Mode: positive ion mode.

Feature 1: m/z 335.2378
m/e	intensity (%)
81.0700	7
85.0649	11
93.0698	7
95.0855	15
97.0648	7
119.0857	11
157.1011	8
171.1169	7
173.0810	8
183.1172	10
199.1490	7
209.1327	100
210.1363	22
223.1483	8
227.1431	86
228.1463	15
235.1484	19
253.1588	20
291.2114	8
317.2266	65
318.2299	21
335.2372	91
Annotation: Tentative composition C24H31O+. May be an in-source fragment. Elutes at 244 s.
Assigned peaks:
  81.0700 C6H9+
  85.0649 C5H9O+
  93.0698 C7H9+
  95.0855 C7H11+
  97.0648 C6H9O+
  119.0857 C9H11+
  157.1011 C12H13+
  171.1169 C13H15+
  183.1172 C14H15+
  199.1490 C15H19+
  209.1327 C16H17+
  223.1483 C17H19+
  227.1431 C16H19O+
  235.1484 C18H19+
  253.1588 C18H21O+ loss of C6H10
  291.2114 C22H27+ loss of C2H4O
  317.2266 C24H29+ loss of H2O
  335.2372 precursor

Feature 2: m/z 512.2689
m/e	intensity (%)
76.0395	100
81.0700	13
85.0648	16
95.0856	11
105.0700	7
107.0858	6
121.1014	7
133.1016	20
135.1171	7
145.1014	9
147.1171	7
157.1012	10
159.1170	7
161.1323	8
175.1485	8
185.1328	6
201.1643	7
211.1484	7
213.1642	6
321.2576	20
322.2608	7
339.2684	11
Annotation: Likely formula C26H41NO7S ([M+H]+, ion C26H42NO7S+). Likely class: Steroids and steroid derivatives. Elutes at 245 s.
Assigned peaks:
  76.0395 C2H6NO2+
  81.0700 C6H9+
  85.0648 C5H9O+
  95.0856 C7H11+
  105.0700 C8H9+
  107.0858 C8H11+
  121.1014 C9H13+
  133.1016 C10H13+
  135.1171 C10H15+
  145.1014 C11H13+
  147.1171 C11H15+
  157.1012 C12H13+
  159.1170 C12H15+
  161.1323 C12H17+
  175.1485 C13H19+
  185.1328 C14H17+
  201.1643 C15H21+
  211.1484 C16H19+
  213.1642 C16H21+
  321.2576 C24H33+
  339.2684 C24H35O+
Chance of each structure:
  0.27 CC(CCC(=O)NCC(=O)O)C1CCC2C3CC=C4CC(OS(=O)(=O)O)CCC4(C)C3CCC12C as [M+H]+
  0.05 CC(CCC(=O)NCC(=O)O)C1CCC2C3C(O)CC4CC(OS(=O)(=O)O)CCC4(C)C3CCC12C as [M+H-H2O]+
  0.68 not listed

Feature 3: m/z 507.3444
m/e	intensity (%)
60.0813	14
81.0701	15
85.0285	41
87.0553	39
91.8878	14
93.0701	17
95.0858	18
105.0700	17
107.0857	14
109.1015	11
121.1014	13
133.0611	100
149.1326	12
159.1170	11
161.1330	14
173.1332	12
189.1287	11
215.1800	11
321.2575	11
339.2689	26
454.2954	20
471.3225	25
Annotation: Tentatively Asn-UDCA, CC(CCC(=O)NC(CC(N)=O)C(=O)O)C1CCC2C3C(O)CC4CC(O)CCC4(C)C3CCC12C or a related isomer (C28H46N2O6, [M+H]+). Elutes at 246 s.
Assigned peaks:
  60.0813 C3H10N+
  81.0701 C6H9+
  85.0285 C4H5O2+
  87.0553 C3H7N2O+
  93.0701 C7H9+
  95.0858 C7H11+
  105.0700 C8H9+
  107.0857 C8H11+
  109.1015 C8H13+
  121.1014 C9H13+
  133.0611 C4H9N2O3+
  149.1326 C11H17+
  159.1170 C12H15+
  161.1330 C12H17+
  173.1332 C13H17+
  189.1287 C13H17O+
  215.1800 C16H23+
  339.2689 C24H35O+
  454.2954 C28H40NO4+ loss of 2 H2O + NH3
  471.3225 C28H43N2O4+ loss of 2 H2O
Chance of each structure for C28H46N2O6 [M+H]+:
  0.15 Asn-UDCA, CC(CCC(=O)NC(CC(N)=O)C(=O)O)C1CCC2C3C(O)CC4CC(O)CCC4(C)C3CCC12C
  0.85 not listed

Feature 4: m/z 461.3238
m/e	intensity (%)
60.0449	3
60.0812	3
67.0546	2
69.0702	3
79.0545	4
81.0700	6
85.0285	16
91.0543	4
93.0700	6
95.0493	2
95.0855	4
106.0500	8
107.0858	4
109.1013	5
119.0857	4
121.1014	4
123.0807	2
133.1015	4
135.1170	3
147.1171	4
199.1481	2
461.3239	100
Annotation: Tentatively CC(O)C(O)CCC(C)C1CCC2C3C(O)CC4CC(O)CCC4(C)C3CC(O)C12C or a related isomer (C26H46O5, [M+Na]+). Another ion of the same compound would help confirm this. Elutes at 249 s.
Assigned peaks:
  67.0546 C5H7+
  69.0702 C5H9+
  79.0545 C6H7+
  81.0700 C6H9+
  85.0285 C4H5O2+
  91.0543 C7H7+
  93.0700 C7H9+
  95.0493 C6H7O+
  95.0855 C7H11+
  107.0858 C8H11+
  109.1013 C8H13+
  119.0857 C9H11+
  121.1014 C9H13+
  123.0807 C8H11O+
  133.1015 C10H13+
  135.1170 C10H15+
  147.1171 C11H15+
  199.1481 C15H19+
  461.3239 precursor

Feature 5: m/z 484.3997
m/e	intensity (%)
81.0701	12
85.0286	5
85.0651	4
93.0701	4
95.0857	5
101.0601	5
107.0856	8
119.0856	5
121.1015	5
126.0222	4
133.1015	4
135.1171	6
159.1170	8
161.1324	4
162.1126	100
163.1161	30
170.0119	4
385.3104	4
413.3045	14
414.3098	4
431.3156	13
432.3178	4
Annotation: By mass alone: 162.1126 C7H16NO3+, 159.1170 C12H15+, 135.1171 C10H15+, 119.0856 C9H11+, 107.0856 C8H11+, 85.0286 C4H5O2+, 81.0701 C6H9+. Elutes at 250 s.

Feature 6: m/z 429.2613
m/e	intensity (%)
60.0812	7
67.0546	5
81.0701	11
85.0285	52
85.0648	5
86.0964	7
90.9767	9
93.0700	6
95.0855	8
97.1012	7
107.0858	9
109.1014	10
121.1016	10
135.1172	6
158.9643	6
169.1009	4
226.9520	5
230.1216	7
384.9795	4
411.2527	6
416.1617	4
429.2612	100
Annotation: By mass alone: 169.1009 C13H13+, 135.1172 C10H15+, 121.1016 C9H13+, 109.1014 C8H13+, 107.0858 C8H11+, 97.1012 C7H13+, 95.0855 C7H11+, 93.0700 C7H9+, 86.0964 C5H12N+, 85.0648 C5H9O+, 85.0285 C4H5O2+, 81.0701 C6H9+, 67.0546 C5H7+, 60.0812 C3H10N+. Commonly read as 85.0285 (the acylcarnitine marker), though other structures fit. Elutes at 253 s.

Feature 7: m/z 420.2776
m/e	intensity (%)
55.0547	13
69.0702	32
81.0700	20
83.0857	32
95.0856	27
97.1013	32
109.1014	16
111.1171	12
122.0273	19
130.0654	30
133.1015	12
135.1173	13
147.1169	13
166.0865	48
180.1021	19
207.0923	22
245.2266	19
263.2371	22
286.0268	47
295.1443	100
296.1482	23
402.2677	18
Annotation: Likely formula C21H41NO5S ([M+H]+, ion C21H42NO5S+). Elutes at 254 s.
Assigned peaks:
  55.0547 C4H7+
  69.0702 C5H9+
  81.0700 C6H9+
  83.0857 C6H11+
  95.0856 C7H11+
  97.1013 C7H13+
  109.1014 C8H13+
  111.1171 C8H15+
  122.0273 C3H8NO2S+
  130.0654 C9H8N+
  133.1015 C10H13+
  135.1173 C10H15+
  147.1169 C11H15+
  166.0865 C9H12NO2+
  180.1021 C10H14NO2+
  245.2266 C18H29+
  263.2371 C18H31O+
  402.2677 C21H40NO4S+ loss of H2O

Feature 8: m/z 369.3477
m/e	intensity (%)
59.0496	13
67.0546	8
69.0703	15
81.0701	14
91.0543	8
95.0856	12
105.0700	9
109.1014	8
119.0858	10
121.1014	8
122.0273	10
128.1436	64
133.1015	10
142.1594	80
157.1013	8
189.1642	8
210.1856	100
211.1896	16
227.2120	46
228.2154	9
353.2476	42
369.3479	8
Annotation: Tentative formulas, best first: C22H45N2O2+ (score 0.54, explains 81%). If right, neutral C22H44N2O2, [M+H]+. If C22H45N2O2+: fragments: 227.2120 C13H27N2O+, 210.1856 C13H24NO+, 189.1642 C14H21+, 157.1013 C12H13+, 142.1594 C9H20N+, 133.1015 C10H13+, 128.1436 C8H18N+, 121.1014 C9H13+, 119.0858 C9H11+, 109.1014 C8H13+, 105.0700 C8H9+, 95.0856 C7H11+, 91.0543 C7H7+, 81.0701 C6H9+, 69.0703 C5H9+, 67.0546 C5H7+, 59.0496 C3H7O+. Elutes at 255 s.

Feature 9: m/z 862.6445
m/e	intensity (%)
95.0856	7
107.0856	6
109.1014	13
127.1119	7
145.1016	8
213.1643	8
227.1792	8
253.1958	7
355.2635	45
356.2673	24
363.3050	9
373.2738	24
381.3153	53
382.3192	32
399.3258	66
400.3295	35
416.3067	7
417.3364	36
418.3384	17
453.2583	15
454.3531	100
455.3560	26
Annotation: By mass alone: 145.1016 C11H13+, 127.1119 C8H15O+, 109.1014 C8H13+, 107.0856 C8H11+, 95.0856 C7H11+. Elutes at 260 s.

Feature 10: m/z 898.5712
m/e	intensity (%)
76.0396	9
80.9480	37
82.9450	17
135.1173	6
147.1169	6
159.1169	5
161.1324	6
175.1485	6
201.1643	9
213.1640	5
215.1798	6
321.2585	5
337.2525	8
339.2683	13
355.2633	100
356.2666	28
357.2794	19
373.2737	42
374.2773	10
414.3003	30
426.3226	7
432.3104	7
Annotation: By mass alone: 161.1324 C12H17+, 159.1169 C12H15+, 147.1169 C11H15+, 135.1173 C10H15+, 76.0396 C2H6NO2+. Elutes at 261 s.

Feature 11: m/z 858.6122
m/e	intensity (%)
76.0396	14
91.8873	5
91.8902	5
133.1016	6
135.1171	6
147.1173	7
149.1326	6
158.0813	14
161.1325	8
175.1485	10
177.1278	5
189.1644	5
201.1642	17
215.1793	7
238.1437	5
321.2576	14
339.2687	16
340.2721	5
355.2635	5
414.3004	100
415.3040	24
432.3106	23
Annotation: By mass alone: 161.1325 C12H17+, 158.0813 C7H12NO3+, 149.1326 C11H17+, 147.1173 C11H15+, 135.1171 C10H15+, 133.1016 C10H13+, 76.0396 C2H6NO2+. Elutes at 262 s.

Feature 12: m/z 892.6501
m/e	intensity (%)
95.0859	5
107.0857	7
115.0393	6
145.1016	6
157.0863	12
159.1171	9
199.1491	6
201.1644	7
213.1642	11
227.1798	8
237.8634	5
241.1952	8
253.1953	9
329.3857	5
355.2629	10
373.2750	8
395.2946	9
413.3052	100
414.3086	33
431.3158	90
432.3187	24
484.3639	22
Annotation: By mass alone: 159.1171 C12H15+, 157.0863 C8H13O3+, 145.1016 C11H13+, 115.0393 C5H7O3+, 107.0857 C8H11+, 95.0859 C7H11+. Elutes at 262 s.

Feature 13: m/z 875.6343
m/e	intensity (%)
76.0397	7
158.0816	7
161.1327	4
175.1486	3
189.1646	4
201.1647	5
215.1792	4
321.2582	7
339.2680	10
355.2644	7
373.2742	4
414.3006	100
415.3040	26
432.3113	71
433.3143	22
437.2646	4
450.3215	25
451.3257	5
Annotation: By mass alone: 158.0816 C7H12NO3+, 76.0397 C2H6NO2+. Elutes at 264 s.

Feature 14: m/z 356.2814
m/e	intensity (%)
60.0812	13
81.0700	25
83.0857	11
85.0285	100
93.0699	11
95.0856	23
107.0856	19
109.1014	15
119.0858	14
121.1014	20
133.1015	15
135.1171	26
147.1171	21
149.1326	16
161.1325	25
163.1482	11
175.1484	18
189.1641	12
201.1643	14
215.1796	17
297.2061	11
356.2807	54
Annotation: Probably CAR 13:1, C20H38NO4, as [M]+. Elutes at 266 s.
Assigned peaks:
  60.0812 C3H10N+
  81.0700 C6H9+
  83.0857 C6H11+
  85.0285 C4H5O2+
  93.0699 C7H9+
  95.0856 C7H11+
  107.0856 C8H11+
  109.1014 C8H13+
  119.0858 C9H11+
  121.1014 C9H13+
  133.1015 C10H13+
  135.1171 C10H15+
  147.1171 C11H15+
  149.1326 C11H17+
  161.1325 C12H17+
  163.1482 C12H19+
  175.1484 C13H19+
  189.1641 C14H21+
  297.2061 C17H29O4+ loss of C3H9N
  356.2807 precursor

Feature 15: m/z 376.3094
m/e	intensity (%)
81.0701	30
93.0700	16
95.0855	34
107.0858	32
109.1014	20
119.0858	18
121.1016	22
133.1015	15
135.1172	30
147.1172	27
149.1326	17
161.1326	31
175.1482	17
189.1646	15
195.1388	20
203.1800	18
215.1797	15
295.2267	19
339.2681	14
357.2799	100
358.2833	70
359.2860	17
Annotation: By mass alone: 161.1326 C12H17+, 149.1326 C11H17+, 147.1172 C11H15+, 135.1172 C10H15+, 133.1015 C10H13+, 121.1016 C9H13+, 119.0858 C9H11+, 109.1014 C8H13+, 107.0858 C8H11+, 95.0855 C7H11+, 93.0700 C7H9+, 81.0701 C6H9+. Elutes at 268 s.

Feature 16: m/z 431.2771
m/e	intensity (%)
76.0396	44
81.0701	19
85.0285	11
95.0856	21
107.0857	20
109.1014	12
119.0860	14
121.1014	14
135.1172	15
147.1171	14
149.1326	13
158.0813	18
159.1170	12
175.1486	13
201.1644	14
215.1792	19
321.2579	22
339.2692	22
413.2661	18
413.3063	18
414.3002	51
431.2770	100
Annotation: Tentative composition C24H40NaO5+. Elutes at 268 s.
Assigned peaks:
  81.0701 C6H9+
  85.0285 C4H5O2+
  95.0856 C7H11+
  107.0857 C8H11+
  109.1014 C8H13+
  119.0860 C9H11+
  121.1014 C9H13+
  135.1172 C10H15+
  147.1171 C11H15+
  149.1326 C11H17+
  159.1170 C12H15+
  175.1486 C13H19+
  201.1644 C15H21+
  215.1792 C16H23+
  339.2692 C24H35O+ loss of H5NaO4
  413.2661 C24H38NaO4+ loss of H2O
  431.2770 precursor

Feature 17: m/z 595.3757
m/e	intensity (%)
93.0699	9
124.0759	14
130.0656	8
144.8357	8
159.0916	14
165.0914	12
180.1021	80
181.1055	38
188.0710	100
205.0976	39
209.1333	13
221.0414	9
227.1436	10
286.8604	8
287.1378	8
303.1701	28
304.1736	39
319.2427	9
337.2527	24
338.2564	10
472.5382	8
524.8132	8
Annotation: Tentatively Trp-CA, CC(CCC(=O)NC(Cc1c[nH]c2ccccc12)C(=O)O)C1CCC2C3C(O)CC4CC(O)CCC4(C)C3CC(O)C12C or a related isomer (C35H50N2O6, [M+H]+). Elutes at 270 s.
Assigned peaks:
  93.0699 C7H9+
  124.0759 C7H10NO+
  130.0656 C9H8N+
  159.0916 C10H11N2+
  165.0914 C10H13O2+
  180.1021 C10H14NO2+
  188.0710 C11H10NO2+
  205.0976 C11H13N2O2+
  209.1333 C16H17+
  227.1436 C16H19O+
  303.1701 C17H23N2O3+
  319.2427 C24H31+
  337.2527 C24H33O+
Chance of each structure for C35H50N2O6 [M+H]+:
  0.20 Trp-CA, CC(CCC(=O)NC(Cc1c[nH]c2ccccc12)C(=O)O)C1CCC2C3C(O)CC4CC(O)CCC4(C)C3CC(O)C12C
  0.80 not listed

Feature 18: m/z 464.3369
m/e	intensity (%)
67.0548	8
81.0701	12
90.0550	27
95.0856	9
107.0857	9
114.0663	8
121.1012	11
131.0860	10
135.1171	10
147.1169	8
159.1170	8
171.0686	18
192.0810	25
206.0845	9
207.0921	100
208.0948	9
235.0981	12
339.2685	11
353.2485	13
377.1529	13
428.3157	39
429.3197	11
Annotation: Composition C27H46NO5+; not identified further. A better scan would help confirm this. Elutes at 273 s.
Assigned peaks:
  67.0548 C5H7+
  81.0701 C6H9+
  90.0550 C3H8NO2+
  95.0856 C7H11+
  107.0857 C8H11+
  121.1012 C9H13+
  131.0860 C10H11+
  135.1171 C10H15+
  147.1169 C11H15+
  159.1170 C12H15+
  171.0686 C11H9NO+•
  192.0810 C14H10N+
  339.2685 C24H35O+
  353.2485 C24H33O2+
  428.3157 C27H42NO3+ loss of 2 H2O

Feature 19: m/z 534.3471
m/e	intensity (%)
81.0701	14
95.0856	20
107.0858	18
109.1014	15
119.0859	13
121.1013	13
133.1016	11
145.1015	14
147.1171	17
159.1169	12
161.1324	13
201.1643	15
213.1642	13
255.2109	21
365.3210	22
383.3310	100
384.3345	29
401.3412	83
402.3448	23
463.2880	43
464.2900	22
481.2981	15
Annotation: Likely formula C27H48O7S ([M+NH4]+, ion C27H52NO7S+). Elutes at 274 s.

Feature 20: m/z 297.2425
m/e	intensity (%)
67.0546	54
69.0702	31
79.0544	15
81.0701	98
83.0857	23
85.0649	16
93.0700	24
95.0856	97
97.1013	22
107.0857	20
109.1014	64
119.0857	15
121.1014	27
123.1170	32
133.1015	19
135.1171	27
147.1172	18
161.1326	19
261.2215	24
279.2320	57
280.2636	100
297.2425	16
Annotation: Composition C18H33O3+; not identified further. Elutes at 276 s.
Assigned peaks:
  67.0546 C5H7+
  69.0702 C5H9+
  79.0544 C6H7+
  81.0701 C6H9+
  83.0857 C6H11+
  85.0649 C5H9O+
  93.0700 C7H9+
  95.0856 C7H11+
  97.1013 C7H13+
  107.0857 C8H11+
  109.1014 C8H13+
  119.0857 C9H11+
  121.1014 C9H13+
  123.1170 C9H15+
  133.1015 C10H13+
  135.1171 C10H15+
  147.1172 C11H15+
  161.1326 C12H17+
  261.2215 C18H29O+ loss of 2 H2O
  279.2320 C18H31O2+ loss of H2O
  297.2425 precursor

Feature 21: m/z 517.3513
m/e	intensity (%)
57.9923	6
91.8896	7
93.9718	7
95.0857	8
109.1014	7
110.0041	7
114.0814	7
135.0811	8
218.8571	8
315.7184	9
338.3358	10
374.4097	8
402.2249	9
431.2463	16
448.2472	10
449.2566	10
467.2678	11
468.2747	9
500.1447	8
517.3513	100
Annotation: Tentative composition C29H50NaO6+. Another ion of the same compound would help confirm this. Elutes at 280 s.

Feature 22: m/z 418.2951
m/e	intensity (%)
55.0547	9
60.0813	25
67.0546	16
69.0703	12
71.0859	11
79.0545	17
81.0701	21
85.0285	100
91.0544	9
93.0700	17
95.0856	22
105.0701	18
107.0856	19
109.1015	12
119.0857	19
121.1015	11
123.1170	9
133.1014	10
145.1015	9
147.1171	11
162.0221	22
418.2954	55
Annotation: A weak lead: CAR 18:5, C25H39NO4, [M+H]+. Elutes at 282 s.
Assigned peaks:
  55.0547 C4H7+
  60.0813 C3H10N+
  67.0546 C5H7+
  69.0703 C5H9+
  71.0859 C5H11+
  79.0545 C6H7+
  81.0701 C6H9+
  85.0285 C4H5O2+
  91.0544 C7H7+
  93.0700 C7H9+
  95.0856 C7H11+
  105.0701 C8H9+
  107.0856 C8H11+
  109.1015 C8H13+
  119.0857 C9H11+
  121.1015 C9H13+
  123.1170 C9H15+
  133.1014 C10H13+
  145.1015 C11H13+
  147.1171 C11H15+
  418.2954 precursor

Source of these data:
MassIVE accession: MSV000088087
